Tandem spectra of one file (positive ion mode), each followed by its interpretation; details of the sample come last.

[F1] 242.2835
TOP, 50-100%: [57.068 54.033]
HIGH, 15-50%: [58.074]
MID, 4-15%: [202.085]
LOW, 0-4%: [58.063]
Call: The ion is C16H36N+. Retention time: 416 s.

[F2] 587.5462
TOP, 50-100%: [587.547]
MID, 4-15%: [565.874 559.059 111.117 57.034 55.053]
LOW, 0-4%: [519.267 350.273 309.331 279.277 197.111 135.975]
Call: Low-mass fragments fit 111.117 C8H15+, 57.034 C3H5O+, 55.053 C4H7+. Retention time: 452 s.

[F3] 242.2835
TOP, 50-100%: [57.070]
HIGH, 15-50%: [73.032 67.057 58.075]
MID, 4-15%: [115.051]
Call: The ion is C16H36N+. Much of the strong signal is not assigned to this ion. Retention time: 451 s.

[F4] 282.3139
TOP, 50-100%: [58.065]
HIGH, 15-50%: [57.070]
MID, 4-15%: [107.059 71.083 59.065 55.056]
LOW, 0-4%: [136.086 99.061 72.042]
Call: The ion is C19H40N+. This scan alone may not settle the call. Retention time: 444 s.
Assigned peaks: 57.070 C4H9+; 58.065 C3H8N+

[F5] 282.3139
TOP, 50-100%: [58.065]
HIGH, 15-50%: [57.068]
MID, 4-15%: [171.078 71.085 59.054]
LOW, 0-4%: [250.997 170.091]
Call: Tentative composition C19H40N+. This scan alone may not settle the call. Retention time: 415 s.
Assigned peaks: 57.068 C4H9+; 58.065 C3H8N+; 71.085 C5H11+

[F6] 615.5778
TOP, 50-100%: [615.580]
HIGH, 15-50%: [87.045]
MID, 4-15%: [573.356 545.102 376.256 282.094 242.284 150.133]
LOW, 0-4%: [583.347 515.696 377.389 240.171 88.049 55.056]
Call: Low-mass fragments fit 87.045 C4H7O2+, 55.056 C4H7+. Retention time: 401 s.

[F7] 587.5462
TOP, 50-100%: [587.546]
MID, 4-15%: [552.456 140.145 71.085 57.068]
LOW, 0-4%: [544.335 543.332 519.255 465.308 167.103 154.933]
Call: Low-mass fragments fit 71.085 C5H11+, 57.068 C4H9+. Retention time: 400 s.

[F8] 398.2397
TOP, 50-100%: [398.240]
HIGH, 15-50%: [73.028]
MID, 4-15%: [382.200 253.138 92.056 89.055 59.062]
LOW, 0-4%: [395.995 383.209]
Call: Low-mass fragments fit 73.028 C3H5O2+, 59.062 C2H7N2+. Retention time: 456 s.

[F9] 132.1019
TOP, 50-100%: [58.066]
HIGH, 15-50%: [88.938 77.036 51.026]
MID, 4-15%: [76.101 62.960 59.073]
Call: The ion is C6H14NO2+. This scan alone may not settle the call. Retention time: 394 s.
Structure candidates, most likely first: Beta-alanine betaine, C[N+](C)(C)CCC(=O)[O-] as [M]+: 0.23; Alanine betaine, CC(C(=O)[O-])[N+](C)(C)C as [M+H]+: 0.06; (3-hydroxy-2-oxopropyl)-trimethylazanium, C[N+](C)(C)CC(=O)CO as [M]+: 0.05; (2-methoxy-2-oxoethyl)-trimethylazanium, COC(=O)C[N+](C)(C)C as [M]+: 0.04; other: 0.62
Assigned peaks: 58.066 C3H8N+ (C3H6O2 lost)

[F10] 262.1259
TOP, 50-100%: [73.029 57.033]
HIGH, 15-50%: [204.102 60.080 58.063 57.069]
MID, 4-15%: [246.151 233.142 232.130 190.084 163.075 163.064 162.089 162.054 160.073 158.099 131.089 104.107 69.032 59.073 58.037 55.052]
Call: Formula candidates: C11H20NO6+, score 0.34. Low-mass fragments fit 104.107 C5H14NO+, 60.080 C3H10N+, 58.063 C3H8N+, 57.069 C4H9+, 57.033 C3H5O+, 55.052 C4H7+. Retention time: 447 s.

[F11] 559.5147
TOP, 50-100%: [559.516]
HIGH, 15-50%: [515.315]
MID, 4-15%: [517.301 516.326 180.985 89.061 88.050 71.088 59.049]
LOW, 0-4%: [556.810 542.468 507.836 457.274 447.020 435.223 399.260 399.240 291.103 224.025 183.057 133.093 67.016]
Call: Low-mass fragments fit 89.061 C4H9O2+, 59.049 C3H7O+. Retention time: 434 s.

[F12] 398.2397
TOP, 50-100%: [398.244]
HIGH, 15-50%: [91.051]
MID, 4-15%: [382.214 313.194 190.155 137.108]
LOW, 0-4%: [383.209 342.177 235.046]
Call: Formula candidates: C23H32N3O3+, score 0.09. Losses from the precursor: C4H8 to 342.177. Low-mass fragments fit 137.108 C8H13N2+. Retention time: 428 s.

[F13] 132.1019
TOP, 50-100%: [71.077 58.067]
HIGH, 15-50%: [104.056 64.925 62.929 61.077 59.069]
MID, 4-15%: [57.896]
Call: The ion is C6H14NO2+. This scan alone may not settle the call. Much of the strong signal is not assigned to this ion. Retention time: 408 s.

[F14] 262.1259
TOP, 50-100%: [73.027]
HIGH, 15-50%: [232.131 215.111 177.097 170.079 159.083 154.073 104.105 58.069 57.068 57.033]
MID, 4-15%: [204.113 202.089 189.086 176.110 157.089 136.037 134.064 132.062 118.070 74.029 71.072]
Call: Low-mass fragments fit 104.105 C5H14NO+, 73.027 C3H5O2+, 57.068 C4H9+, 57.033 C3H5O+. Retention time: 431 s.

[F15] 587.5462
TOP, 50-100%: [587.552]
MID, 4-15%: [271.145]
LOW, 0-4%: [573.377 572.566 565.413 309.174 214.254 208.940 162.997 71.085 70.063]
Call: Low-mass fragments fit 71.085 C5H11+, 70.063 C4H8N+. Retention time: 399 s.

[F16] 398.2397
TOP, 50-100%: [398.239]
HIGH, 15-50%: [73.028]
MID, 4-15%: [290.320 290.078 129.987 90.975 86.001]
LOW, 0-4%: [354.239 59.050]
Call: Low-mass fragments fit 73.028 C3H5O2+, 59.050 C3H7O+. Retention time: 409 s.

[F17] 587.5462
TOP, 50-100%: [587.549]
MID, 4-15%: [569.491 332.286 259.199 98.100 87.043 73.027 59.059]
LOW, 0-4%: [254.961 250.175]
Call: Low-mass fragments fit 87.043 C4H7O2+, 73.027 C3H5O2+, 59.059 C2H7N2+. Retention time: 407 s.

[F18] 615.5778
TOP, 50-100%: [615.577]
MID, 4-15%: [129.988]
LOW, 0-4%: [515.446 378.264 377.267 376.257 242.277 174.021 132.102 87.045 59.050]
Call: Low-mass fragments fit 87.045 C4H7O2+, 59.050 C3H7O+. Retention time: 392 s.

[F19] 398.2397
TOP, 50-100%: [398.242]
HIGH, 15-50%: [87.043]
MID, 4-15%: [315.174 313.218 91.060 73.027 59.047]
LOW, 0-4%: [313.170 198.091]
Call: Low-mass fragments fit 87.043 C4H7O2+, 73.027 C3H5O2+, 59.047 C3H7O+. Retention time: 450 s.

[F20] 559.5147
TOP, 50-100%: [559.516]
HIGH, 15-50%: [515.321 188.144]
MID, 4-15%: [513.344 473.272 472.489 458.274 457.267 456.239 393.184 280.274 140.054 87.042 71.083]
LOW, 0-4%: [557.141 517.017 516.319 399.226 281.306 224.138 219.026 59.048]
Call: Low-mass fragments fit 87.042 C4H7O2+, 59.048 C3H7O+. Retention time: 440 s.

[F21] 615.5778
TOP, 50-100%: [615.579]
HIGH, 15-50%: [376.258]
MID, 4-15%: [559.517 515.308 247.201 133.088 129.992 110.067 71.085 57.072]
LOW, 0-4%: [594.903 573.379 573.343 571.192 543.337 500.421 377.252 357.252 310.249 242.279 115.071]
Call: Losses from the precursor: C4H8 to 559.517. Low-mass fragments fit 71.085 C5H11+. Retention time: 396 s.

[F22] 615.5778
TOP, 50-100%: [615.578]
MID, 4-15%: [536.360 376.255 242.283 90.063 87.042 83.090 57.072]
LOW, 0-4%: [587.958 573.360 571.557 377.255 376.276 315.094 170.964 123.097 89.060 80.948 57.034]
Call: Low-mass fragments fit 89.060 C4H9O2+, 87.042 C4H7O2+, 57.034 C3H5O+. Retention time: 394 s.

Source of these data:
Organisms in the study include: Scopulariopsis sp, Beauveria sp.
MS platform: 6545 Quadrupole Time-of-Flight
Preparation in this study: Fungal cultures on agar, extracted with ethyl acetate, analysed by LC-MS/MS on a 6545 Q-TOF (positive mode) for GNPS networking.
Sample metadata: strain: CMB-F638; extract: ethyl acetate; material: fungal culture extract
Study: FISH LIBRARY Lipodepsipeptides
Accession: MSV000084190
